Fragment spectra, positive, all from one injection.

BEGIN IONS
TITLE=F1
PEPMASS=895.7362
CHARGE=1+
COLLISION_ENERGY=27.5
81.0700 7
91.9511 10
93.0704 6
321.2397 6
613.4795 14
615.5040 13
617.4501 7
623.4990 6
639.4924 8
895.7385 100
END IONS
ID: Best ion formula, uncertain: C55H100NaO7+. Elutes at 18.2 min.
Fragment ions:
- 81.0700 C6H9+
- 93.0704 C7H9+
- 321.2397 C18H34NaO3+
- 615.5040 C39H67O5+
- 623.4990 C39H68NaO4+
- 895.7385 precursor

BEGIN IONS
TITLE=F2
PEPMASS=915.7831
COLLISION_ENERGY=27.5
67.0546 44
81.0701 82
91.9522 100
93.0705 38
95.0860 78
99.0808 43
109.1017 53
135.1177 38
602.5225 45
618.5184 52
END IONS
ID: Composition C57H104NO7+; not identified further. What was isolated is the M+1 isotope of that ion. (p = 0.92). Elutes at 18.2 min.

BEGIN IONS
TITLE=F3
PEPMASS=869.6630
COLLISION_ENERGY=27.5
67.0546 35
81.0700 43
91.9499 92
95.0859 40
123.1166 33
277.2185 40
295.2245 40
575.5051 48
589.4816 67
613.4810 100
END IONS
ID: Best ion formula, uncertain: C55H90NaO6+. The spectrum may be mixed. Elutes at 18.2 min.
Fragment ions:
- 67.0546 C5H7+
- 81.0700 C6H9+
- 95.0859 C7H11+
- 123.1166 C9H15+
- 277.2185 C18H29O2+
- 295.2245 C16H32NaO3+

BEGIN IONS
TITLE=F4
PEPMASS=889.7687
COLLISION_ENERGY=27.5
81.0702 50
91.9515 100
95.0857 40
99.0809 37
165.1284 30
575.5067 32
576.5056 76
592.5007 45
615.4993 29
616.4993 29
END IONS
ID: Best ion formula, uncertain: C55H102NO7+. What was isolated is the M+1 isotope of that ion. (p = 0.67). Elutes at 18.2 min.

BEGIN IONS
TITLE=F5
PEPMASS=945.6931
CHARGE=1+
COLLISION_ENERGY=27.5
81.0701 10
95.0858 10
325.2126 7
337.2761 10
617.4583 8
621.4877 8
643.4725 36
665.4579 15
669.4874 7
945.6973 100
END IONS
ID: Best ion formula, uncertain: C61H94NaO6+. Elutes at 18.3 min.
Fragment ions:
- 81.0701 C6H9+
- 95.0858 C7H11+
- 325.2126 C20H30NaO2+
- 337.2761 C21H37O3+
- 945.6973 precursor

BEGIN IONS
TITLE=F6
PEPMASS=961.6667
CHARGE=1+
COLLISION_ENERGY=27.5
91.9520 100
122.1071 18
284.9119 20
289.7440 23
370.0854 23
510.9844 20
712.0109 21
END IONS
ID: Composition C61H94KO6+; not identified further. This ion alone may not settle the call. Some main peaks are unassigned, so the spectrum may be mixed. Elutes at 18.3 min.

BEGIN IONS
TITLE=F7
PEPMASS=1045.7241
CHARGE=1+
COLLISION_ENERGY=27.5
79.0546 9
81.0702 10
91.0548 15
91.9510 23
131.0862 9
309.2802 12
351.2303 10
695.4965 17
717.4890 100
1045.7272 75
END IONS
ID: Best ion formula, uncertain: C69H98NaO6+. Elutes at 18.3 min.
Fragment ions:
- 79.0546 C6H7+
- 81.0702 C6H9+
- 91.0548 C7H7+
- 131.0862 C10H11+
- 309.2802 C20H37O2+
- 1045.7272 precursor

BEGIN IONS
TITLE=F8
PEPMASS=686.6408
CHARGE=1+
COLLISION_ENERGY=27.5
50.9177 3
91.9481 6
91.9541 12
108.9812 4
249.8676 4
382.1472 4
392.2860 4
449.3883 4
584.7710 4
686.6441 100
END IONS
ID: Likely inorganic or metal-containing ion. (p = 0.65). Elutes at 18.3 min.

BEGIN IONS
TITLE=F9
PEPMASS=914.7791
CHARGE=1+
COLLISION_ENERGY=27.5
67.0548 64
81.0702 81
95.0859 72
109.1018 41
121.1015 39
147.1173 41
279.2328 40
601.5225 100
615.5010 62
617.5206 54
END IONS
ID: Best ion formula, uncertain: C57H104NO7+. Elutes at 18.3 min.
Fragment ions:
- 67.0548 C5H7+
- 81.0702 C6H9+
- 95.0859 C7H11+
- 109.1018 C8H13+
- 121.1015 C9H13+
- 147.1173 C11H15+
- 279.2328 C18H31O2+
- 601.5225 C39H69O4+
- 615.5010 C39H67O5+
- 617.5206 C39H69O5+

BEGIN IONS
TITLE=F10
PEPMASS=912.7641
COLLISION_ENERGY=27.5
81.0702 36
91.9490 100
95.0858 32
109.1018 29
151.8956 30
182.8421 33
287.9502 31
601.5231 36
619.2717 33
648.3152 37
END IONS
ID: Best ion formula, uncertain: C57H102NO7+. This ion alone may not settle the call. Some main peaks are unassigned, so the spectrum may be mixed. Elutes at 18.3 min.

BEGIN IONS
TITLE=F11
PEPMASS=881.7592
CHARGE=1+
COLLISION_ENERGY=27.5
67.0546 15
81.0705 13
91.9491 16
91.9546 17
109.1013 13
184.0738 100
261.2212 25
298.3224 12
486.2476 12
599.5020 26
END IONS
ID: Small ions: 109.1013 C8H13+, 81.0705 C6H9+, 67.0546 C5H7+. No formula scored well. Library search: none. Elutes at 18.3 min.

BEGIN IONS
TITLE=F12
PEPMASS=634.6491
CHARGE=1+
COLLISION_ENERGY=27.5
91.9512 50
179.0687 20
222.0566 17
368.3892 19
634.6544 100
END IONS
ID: Best ion formula, uncertain: C42H84NO2+. Elutes at 18.3 min.

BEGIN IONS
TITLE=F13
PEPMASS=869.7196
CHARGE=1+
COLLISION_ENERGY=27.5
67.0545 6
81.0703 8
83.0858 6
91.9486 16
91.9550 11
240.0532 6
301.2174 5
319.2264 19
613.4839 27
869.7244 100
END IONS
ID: Small ions: 83.0858 C6H11+, 81.0703 C6H9+, 67.0545 C5H7+. No formula scored well. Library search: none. Elutes at 18.3 min.

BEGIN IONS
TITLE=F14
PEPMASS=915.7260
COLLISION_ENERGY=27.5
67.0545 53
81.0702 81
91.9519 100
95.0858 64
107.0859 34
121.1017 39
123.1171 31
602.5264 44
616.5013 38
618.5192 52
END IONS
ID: Composition C59H96NO6+; not identified further. Class: Glycerolipids. What was isolated is the M+1 isotope of that ion. (p = 0.93) The spectrum may be mixed. Elutes at 18.3 min.

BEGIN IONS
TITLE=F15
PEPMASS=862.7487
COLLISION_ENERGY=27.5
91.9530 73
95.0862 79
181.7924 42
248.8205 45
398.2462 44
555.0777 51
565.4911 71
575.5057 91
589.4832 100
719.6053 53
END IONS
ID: Composition C53H100NO7+; not identified further. Class: Glycerolipids. This scan alone may not settle the call. (p = 0.93). Elutes at 18.3 min.
Fragment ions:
- 95.0862 C7H11+
- 575.5057 C37H67O4+
- 589.4832 C37H65O5+

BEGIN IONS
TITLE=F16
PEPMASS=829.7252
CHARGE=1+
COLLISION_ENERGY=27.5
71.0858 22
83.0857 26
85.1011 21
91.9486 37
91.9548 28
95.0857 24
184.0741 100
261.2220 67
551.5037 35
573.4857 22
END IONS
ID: Small ions: 95.0857 C7H11+, 85.1011 C6H13+, 83.0857 C6H11+, 71.0858 C5H11+. No formula scored well. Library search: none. Elutes at 18.3 min.

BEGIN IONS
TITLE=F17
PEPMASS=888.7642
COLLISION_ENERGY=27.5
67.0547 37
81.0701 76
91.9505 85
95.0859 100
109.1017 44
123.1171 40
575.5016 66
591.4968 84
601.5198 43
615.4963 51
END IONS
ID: Best ion formula, uncertain: C55H102NO7+. Elutes at 18.4 min.
Fragment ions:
- 67.0547 C5H7+
- 81.0701 C6H9+
- 95.0859 C7H11+
- 109.1017 C8H13+
- 123.1171 C9H15+
- 575.5016 C37H67O4+
- 591.4968 C37H67O5+
- 601.5198 C39H69O4+
- 615.4963 C39H67O5+

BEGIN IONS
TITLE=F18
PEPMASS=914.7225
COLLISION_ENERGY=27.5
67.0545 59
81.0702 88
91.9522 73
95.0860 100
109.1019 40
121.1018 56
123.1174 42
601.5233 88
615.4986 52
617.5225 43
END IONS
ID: Composition C59H96NO6+; not identified further. Class: Glycerolipids. This scan alone may not settle the call. (p = 0.94). Elutes at 18.4 min.
Fragment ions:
- 67.0545 C5H7+
- 81.0702 C6H9+
- 95.0860 C7H11+
- 109.1019 C8H13+
- 121.1018 C9H13+
- 123.1174 C9H15+
- 601.5233 C39H69O4+
- 615.4986 C39H67O5+

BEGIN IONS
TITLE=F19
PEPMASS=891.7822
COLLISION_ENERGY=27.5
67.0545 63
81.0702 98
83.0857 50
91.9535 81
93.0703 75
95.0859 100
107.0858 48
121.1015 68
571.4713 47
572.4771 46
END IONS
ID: Small ions: 121.1015 C9H13+, 107.0858 C8H11+, 95.0859 C7H11+, 93.0703 C7H9+, 83.0857 C6H11+, 81.0702 C6H9+, 67.0545 C5H7+. No formula scored well. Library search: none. The spectrum may be mixed. Elutes at 18.4 min.

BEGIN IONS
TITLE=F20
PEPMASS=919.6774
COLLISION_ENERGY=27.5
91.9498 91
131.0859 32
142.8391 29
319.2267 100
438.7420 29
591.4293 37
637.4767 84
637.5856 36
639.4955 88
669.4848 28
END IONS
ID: Best ion formula, uncertain: C59H92NaO6+. This ion alone may not settle the call. The spectrum may be mixed. Elutes at 18.4 min.

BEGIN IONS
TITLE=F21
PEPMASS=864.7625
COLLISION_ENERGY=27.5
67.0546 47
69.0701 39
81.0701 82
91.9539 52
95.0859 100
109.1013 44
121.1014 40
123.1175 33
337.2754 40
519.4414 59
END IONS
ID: Best ion formula, uncertain: C53H100NO7+. The spectrum may be mixed. Elutes at 18.4 min.

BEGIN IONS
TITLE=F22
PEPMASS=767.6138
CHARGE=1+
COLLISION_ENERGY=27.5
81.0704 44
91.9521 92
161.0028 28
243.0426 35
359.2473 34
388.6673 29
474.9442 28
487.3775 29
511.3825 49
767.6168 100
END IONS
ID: Composition C47H84NaO6+; not identified further. This scan alone may not settle the call. Some main peaks are unassigned, so the spectrum may be mixed. Elutes at 18.4 min.

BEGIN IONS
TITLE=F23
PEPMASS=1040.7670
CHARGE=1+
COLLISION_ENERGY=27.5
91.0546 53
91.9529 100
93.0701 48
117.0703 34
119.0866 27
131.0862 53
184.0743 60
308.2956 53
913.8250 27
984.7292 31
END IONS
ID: Small ions: 131.0862 C10H11+, 119.0866 C9H11+, 117.0703 C9H9+, 93.0701 C7H9+, 91.0546 C7H7+. No formula scored well. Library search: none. Elutes at 18.4 min.

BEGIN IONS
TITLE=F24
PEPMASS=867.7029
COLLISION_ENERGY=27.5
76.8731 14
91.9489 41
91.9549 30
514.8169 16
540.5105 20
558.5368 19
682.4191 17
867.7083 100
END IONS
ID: Composition C53H96NaO7+; not identified further. This ion alone may not settle the call. Elutes at 18.4 min.

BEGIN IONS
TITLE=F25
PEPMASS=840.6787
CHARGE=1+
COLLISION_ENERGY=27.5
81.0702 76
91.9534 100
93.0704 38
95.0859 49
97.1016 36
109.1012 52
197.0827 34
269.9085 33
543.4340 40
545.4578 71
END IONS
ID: Small ions: 109.1012 C8H13+, 97.1016 C7H13+, 95.0859 C7H11+, 93.0704 C7H9+, 81.0702 C6H9+. No formula scored well. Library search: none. Elutes at 18.4 min.

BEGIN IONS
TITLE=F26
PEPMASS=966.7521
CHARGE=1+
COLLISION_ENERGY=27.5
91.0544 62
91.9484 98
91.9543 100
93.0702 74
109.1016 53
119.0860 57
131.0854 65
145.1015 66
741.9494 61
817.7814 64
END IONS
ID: Best ion formula, uncertain: C63H100NO6+. (p = 0.80). Elutes at 18.4 min.
Fragment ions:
- 91.0544 C7H7+
- 93.0702 C7H9+
- 109.1016 C8H13+
- 119.0860 C9H11+
- 131.0854 C10H11+
- 145.1015 C11H13+

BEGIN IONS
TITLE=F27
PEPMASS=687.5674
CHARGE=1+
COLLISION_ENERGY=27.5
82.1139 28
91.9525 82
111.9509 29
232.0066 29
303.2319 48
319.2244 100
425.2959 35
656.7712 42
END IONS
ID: Best ion formula, uncertain: C45H76NaO3+. This scan alone may not settle the call. Elutes at 18.4 min.

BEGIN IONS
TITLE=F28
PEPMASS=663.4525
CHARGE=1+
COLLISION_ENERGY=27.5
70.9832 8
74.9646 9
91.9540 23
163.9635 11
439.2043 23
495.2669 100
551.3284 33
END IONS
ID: Likely Tris(2,4-di-tert-butylphenyl)phosphate, CC(C)(C)c1ccc(OP(=O)(Oc2ccc(C(C)(C)C)cc2C(C)(C)C)Oc2ccc(C(C)(C)C)cc2C(C)(C)C)c(C(C)(C)C)c1 or a close isomer (C42H63O4P, [M+H]+). (p = 0.86). Elutes at 18.4 min.
Ranked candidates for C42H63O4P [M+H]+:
- Tris(2,4-di-tert-butylphenyl)phosphate, CC(C)(C)c1ccc(OP(=O)(Oc2ccc(C(C)(C)C)cc2C(C)(C)C)Oc2ccc(C(C)(C)C)cc2C(C)(C)C)c(C(C)(C)C)c1 (0.38)
- tris(3,5-ditert-butylphenyl) phosphate, CC(C)(C)c1cc(OP(=O)(Oc2cc(C(C)(C)C)cc(C(C)(C)C)c2)Oc2cc(C(C)(C)C)cc(C(C)(C)C)c2)cc(C(C)(C)C)c1 (0.04)
- other (0.58)
Fragment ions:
- 439.2043 C26H32O4P+
- 495.2669 C30H40O4P+ (C12H24 lost)
- 551.3284 C34H48O4P+ (C8H16 lost)

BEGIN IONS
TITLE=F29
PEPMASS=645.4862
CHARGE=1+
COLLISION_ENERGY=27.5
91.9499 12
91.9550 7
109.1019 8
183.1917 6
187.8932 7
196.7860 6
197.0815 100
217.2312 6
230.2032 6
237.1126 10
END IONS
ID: Small ions: 109.1019 C8H13+. No formula scored well. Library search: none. Elutes at 18.4 min.

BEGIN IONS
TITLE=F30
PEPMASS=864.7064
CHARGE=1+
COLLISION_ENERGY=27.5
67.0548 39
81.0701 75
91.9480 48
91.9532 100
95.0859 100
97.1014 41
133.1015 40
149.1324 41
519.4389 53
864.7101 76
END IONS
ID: Composition C55H94NO6+; not identified further. Class: Glycerolipids. This scan alone may not settle the call. (p = 0.98). Elutes at 18.4 min.
Fragment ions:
- 67.0548 C5H7+
- 81.0701 C6H9+
- 95.0859 C7H11+
- 97.1014 C7H13+
- 133.1015 C10H13+
- 149.1324 C11H17+
- 519.4389 C33H59O4+
- 864.7101 precursor

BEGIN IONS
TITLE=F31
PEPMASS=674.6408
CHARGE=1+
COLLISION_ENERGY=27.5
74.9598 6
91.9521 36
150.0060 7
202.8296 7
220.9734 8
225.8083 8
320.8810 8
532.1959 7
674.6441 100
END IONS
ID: Composition C42H85NNaO3+; not identified further. This ion alone may not settle the call. Elutes at 18.4 min.

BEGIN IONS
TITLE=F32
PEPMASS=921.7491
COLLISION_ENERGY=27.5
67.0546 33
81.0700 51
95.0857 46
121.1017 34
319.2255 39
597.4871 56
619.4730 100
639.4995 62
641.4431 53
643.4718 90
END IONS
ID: Best ion formula, uncertain: C57H102NaO7+. The spectrum may be mixed. Elutes at 18.5 min.
Fragment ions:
- 67.0546 C5H7+
- 81.0700 C6H9+
- 95.0857 C7H11+
- 121.1017 C9H13+
- 619.4730 C39H64NaO4+
- 641.4431 C37H62NaO7+

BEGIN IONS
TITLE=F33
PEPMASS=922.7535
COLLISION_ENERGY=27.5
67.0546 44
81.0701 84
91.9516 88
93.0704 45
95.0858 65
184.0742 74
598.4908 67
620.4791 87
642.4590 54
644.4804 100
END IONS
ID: Small ions: 95.0858 C7H11+, 93.0704 C7H9+, 81.0701 C6H9+, 67.0546 C5H7+. No formula scored well. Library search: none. The spectrum may be mixed. Elutes at 18.5 min.

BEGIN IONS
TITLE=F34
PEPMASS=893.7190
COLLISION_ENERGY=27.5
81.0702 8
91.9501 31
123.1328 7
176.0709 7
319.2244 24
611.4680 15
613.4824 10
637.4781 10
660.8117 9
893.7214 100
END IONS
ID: Composition C55H98NaO7+; not identified further. Class: Glycerolipids. (p = 0.96). Elutes at 18.5 min.
Fragment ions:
- 81.0702 C6H9+
- 319.2244 C18H32NaO3+
- 637.4781 C39H66NaO5+
- 893.7214 precursor

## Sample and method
Sample origin: Mus musculus
Mass spectrometer: Thermo Q Exactive Orbitrap
Treatment: vehicle
Material: blood plasma
Medium: control diet
This injection: sample source: Plasma; diet: ctrl; chromatography: Reversed phase; Thermo Acclaim C30 (150 x 2.1mm,3um)
Data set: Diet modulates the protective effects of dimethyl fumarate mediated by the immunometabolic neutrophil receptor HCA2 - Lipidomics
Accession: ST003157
